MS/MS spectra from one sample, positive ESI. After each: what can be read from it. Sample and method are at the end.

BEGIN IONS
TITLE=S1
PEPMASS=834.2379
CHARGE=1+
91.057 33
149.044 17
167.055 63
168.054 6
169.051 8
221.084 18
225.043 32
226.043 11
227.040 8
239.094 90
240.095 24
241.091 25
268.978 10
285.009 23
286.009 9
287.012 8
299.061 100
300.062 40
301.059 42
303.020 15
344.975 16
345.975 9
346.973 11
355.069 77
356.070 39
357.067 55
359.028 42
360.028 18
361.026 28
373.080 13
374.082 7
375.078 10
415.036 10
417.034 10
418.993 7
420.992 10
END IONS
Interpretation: Likely siloxane background ion. A better scan would help confirm this. Confidence 0.93. Retention time: 10.9 min.

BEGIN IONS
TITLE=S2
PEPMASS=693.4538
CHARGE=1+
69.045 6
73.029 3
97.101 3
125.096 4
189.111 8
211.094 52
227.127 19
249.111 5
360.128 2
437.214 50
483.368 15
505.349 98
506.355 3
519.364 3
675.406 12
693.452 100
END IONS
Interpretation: Best ion formula, uncertain: C37H66NaO10+. Retention time: 11.1 min.

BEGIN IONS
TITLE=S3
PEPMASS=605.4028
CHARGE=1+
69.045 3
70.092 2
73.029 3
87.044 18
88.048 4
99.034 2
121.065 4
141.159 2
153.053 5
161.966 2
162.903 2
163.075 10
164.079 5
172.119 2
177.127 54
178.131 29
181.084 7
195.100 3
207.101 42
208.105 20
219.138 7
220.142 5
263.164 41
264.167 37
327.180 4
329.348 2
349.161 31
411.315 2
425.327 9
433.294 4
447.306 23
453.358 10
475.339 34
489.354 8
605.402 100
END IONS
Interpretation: Best ion formula, uncertain: C33H58NaO8+. Retention time: 11.3 min.

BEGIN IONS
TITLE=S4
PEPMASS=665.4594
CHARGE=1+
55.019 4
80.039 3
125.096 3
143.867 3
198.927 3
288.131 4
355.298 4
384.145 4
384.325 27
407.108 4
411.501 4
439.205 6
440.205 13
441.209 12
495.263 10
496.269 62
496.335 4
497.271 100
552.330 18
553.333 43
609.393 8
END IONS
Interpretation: Best ion formula, uncertain: C42H64O4P+. What was isolated is the M+2 isotope of that ion. Retention time: 11.3 min.

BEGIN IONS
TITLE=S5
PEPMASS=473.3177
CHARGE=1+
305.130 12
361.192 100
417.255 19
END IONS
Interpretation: Mass differences fit C4H8 to 417.255. Best ion formula, uncertain: C29H46O3P+. Class: Benzene and substituted derivatives. Confidence 0.72. Retention time: 11.3 min.
Structure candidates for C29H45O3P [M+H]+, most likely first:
CC(C)(C)c1ccc(OP(C)(=O)Oc2ccc(C(C)(C)C)cc2C(C)(C)C)c(C(C)(C)C)c1: 30%
bis(2,4-ditert-butylphenyl) methyl phosphite, COP(Oc1ccc(C(C)(C)C)cc1C(C)(C)C)Oc1ccc(C(C)(C)C)cc1C(C)(C)C: 11%
Cc1cc(C(C)(C)C)c(OP(O)Oc2ccc(C(C)(C)C)cc2C(C)(C)C)c(C(C)(C)C)c1: 4%
Cc1cc(C(C)(C)C)cc(C(C)(C)C)c1OP(O)Oc1ccc(C(C)(C)C)cc1C(C)(C)C: 3%
other: 52%

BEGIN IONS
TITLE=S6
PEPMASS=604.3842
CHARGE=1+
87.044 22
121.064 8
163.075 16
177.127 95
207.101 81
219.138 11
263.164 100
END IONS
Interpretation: Likely Cc1cc(CCC(=O)OCCOCCOCCOC(=O)CCc2cc(C)c(O)c(C(C)(C)C)c2)cc(C(C)(C)C)c1O (C34H50O8, [M+NH4]+). Class: Benzene and substituted derivatives. Confidence 0.85. Retention time: 11.3 min.
Structure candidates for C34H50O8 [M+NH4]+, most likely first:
Cc1cc(CCC(=O)OCCOCCOCCOC(=O)CCc2cc(C)c(O)c(C(C)(C)C)c2)cc(C(C)(C)C)c1O: 85%
other: 15%

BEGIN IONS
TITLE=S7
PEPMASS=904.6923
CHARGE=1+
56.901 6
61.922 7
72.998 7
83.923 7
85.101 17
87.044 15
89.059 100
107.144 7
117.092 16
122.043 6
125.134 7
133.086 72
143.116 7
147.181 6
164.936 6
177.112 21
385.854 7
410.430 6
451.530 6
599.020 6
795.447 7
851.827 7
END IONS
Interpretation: No confident match or formula. Retention time: 11.6 min.

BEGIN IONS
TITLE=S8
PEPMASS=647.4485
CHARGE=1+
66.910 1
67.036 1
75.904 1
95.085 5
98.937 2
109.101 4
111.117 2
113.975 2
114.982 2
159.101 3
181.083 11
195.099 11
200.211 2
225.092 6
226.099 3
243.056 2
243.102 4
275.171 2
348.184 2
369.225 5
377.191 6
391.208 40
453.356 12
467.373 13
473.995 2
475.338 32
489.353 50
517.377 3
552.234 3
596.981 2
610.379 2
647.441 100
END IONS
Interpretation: No confident match or formula. Retention time: 11.6 min.

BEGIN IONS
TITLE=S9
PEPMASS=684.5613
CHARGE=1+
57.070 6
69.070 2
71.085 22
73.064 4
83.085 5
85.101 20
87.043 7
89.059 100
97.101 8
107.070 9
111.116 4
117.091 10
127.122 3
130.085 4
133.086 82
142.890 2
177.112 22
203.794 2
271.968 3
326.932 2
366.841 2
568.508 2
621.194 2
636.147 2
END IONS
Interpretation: Tentatively CCCCCCCCCCCCCCCCCCOCCOCCOCCOCCOCCOCCOCCOCCOCCO or a related isomer (C36H74O10, [M+NH4]+). Class: Organooxygen compounds. Confidence 0.54. Retention time: 11.6 min.
Structure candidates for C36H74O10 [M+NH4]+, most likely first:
CCCCCCCCCCCCCCCCCCOCCOCCOCCOCCOCCOCCOCCOCCOCCO: 54%
other: 46%

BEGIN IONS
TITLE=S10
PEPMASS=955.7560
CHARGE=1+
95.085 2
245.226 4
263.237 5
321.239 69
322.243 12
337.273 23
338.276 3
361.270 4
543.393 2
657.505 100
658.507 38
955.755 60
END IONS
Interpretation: Best ion formula, uncertain: C57H104NaO9+. Retention time: 11.7 min.

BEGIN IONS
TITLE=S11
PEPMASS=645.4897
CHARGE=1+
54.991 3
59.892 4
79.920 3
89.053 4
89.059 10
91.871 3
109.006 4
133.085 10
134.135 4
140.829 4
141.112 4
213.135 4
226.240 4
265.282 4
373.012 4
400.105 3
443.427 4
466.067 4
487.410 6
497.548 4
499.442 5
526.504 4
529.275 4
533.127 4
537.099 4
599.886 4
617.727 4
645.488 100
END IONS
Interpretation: Composition C34H70NaO9+; not identified further. This ion alone may not settle the call. Retention time: 11.7 min.

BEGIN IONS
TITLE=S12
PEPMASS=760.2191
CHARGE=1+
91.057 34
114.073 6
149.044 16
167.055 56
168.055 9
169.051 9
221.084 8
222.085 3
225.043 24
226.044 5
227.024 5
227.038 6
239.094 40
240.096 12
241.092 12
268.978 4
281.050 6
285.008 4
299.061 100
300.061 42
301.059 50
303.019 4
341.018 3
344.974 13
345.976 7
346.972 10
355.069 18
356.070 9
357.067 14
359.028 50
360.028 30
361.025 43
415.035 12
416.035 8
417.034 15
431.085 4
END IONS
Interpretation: Likely siloxane background ion. Confidence 0.95. Retention time: 12.2 min.

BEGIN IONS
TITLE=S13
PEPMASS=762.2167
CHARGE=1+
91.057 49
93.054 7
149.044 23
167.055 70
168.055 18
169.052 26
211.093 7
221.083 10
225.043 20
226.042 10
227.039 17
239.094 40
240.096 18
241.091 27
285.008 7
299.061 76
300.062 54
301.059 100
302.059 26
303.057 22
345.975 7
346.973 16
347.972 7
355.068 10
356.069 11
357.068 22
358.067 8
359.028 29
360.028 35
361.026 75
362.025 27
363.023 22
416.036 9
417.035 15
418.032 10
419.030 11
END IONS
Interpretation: Unknown. Retention time: 12.2 min.

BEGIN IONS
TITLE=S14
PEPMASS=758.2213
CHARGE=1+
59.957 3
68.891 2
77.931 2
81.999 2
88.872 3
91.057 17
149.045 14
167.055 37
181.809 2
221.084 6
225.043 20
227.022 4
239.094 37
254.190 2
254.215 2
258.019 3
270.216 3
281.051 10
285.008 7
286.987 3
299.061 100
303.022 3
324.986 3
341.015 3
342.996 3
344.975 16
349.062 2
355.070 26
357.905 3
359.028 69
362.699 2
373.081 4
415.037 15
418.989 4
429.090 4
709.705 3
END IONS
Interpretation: Likely siloxane background ion. Confidence 0.95. Retention time: 12.4 min.

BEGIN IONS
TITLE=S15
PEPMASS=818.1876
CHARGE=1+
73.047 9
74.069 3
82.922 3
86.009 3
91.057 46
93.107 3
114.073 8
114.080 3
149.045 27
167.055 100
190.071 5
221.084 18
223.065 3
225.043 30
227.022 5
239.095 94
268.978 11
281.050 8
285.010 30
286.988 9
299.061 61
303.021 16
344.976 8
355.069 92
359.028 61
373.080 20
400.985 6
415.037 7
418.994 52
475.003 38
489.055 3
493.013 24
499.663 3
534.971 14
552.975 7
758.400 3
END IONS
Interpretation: Likely siloxane background ion. Confidence 0.95. Retention time: 12.9 min.

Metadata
Acquired on: LTQ Orbitrap Elite
Run type: blank
Method: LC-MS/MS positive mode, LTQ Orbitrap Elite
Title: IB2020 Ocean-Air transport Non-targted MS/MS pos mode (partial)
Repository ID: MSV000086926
